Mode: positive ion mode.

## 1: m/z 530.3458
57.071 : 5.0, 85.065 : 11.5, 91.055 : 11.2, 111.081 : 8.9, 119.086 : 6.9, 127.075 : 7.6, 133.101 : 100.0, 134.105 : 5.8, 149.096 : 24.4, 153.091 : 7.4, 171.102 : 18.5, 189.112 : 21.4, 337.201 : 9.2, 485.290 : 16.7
Ion C31H48NO6+, likely [M+NH4]+ of C31H44O6; structure open. Class: Benzene and substituted derivatives. Retention 1.6 min.
Fragment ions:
  57.071: C4H9+
  85.065: C5H9O+
  91.055: C7H7+
  111.081: C7H11O+
  119.086: C9H11+
  127.075: C7H11O2+
  133.101: C10H13+
  149.096: C10H13O+
  153.091: C9H13O2+
  171.102: C9H15O3+
  189.112: C9H17O4+
  337.201: C19H29O5+ (C12H19NO lost)
  485.290: C29H41O6+ (C2H7N lost)

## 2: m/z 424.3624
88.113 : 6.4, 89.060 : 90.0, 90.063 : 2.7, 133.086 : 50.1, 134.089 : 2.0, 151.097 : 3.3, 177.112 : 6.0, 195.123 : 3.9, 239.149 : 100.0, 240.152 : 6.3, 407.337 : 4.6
Likely Laureth-5, CCCCCCCCCCCCOCCOCCOCCOCCOCCO or a close isomer (C22H46O6, [M+NH4]+). Retention 1.6 min.
Fragment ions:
  239.149: C10H23O6+ (C12H27N lost)
  407.337: C22H47O6+ (NH3 lost)
Chance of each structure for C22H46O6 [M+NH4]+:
  Laureth-5, CCCCCCCCCCCCOCCOCCOCCOCCOCCO, p=0.49
  CCCCCCCCCCC(C)OCCOCCOCCOCCOCCO, p=0.17
  CCCCCCCCCC(CC)OCCOCCOCCOCCOCCO, p=0.09
  CCCCCCCC(CCCC)OCCOCCOCCOCCOCCO, p=0.04
  something else, p=0.21

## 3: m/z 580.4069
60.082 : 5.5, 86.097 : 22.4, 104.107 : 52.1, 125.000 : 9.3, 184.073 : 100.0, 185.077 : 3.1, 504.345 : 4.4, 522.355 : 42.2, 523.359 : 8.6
Best ion formula, uncertain: C28H59N3O7P+. Class: Glycerophospholipids. Retention 1.6 min.
Fragment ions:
  60.082: C3H10N+
  86.097: C5H12N+
  104.107: C5H14NO+
  125.000: C2H6O4P+
  504.345: C26H51NO6P+ (C2H8N2O lost)
  522.355: C26H53NO7P+ (C2H6N2 lost)

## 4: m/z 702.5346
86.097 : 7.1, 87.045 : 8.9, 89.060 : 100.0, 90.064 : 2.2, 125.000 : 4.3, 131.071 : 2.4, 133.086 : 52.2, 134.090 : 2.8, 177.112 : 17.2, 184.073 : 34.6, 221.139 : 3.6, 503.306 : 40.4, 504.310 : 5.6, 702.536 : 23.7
By mass alone: 89.060 C4H9O2+, 87.045 C4H7O2+, 86.097 C5H12N+. Commonly read as 89.060 (polyethylene glycol unit), though other structures fit. Retention 1.6 min.

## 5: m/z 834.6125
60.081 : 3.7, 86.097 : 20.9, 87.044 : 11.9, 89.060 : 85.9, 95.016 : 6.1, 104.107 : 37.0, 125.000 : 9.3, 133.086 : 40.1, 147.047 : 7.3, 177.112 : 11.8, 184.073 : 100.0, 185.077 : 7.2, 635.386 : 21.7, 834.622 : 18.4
By mass alone: 104.107 C5H14NO+, 89.060 C4H9O2+, 87.044 C4H7O2+, 86.097 C5H12N+. Commonly read as 104.107 (choline), 89.060 (polyethylene glycol unit), though other structures fit. Retention 1.6 min.

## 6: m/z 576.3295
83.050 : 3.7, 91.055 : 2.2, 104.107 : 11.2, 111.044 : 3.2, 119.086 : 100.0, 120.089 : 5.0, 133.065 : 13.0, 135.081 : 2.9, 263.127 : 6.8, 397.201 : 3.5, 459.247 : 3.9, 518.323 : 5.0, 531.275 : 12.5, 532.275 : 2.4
Mass differences fit C2H7N to 531.275. By mass alone: 119.086 C9H11+, 104.107 C5H14NO+. Formula candidates: C28H51NO9P+ 0.37. Retention 1.6 min.

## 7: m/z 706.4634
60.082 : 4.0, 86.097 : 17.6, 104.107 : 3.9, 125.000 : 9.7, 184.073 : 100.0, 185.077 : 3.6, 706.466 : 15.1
Composition C36H69NO10P+; not identified further. Class: Glycerophospholipids. A better scan would help confirm this. Retention 1.6 min.
Fragment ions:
  60.082: C3H10N+
  86.097: C5H12N+
  125.000: C2H6O4P+
  706.466: precursor

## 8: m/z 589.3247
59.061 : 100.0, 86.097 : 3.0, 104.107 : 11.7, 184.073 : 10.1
By mass alone: 104.107 C5H14NO+, 59.061 C2H7N2+. Retention 1.6 min.

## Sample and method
Sample origin: Homo sapiens
Extract: chloroform/methanol (2:1)
Material: plasma
Dataset: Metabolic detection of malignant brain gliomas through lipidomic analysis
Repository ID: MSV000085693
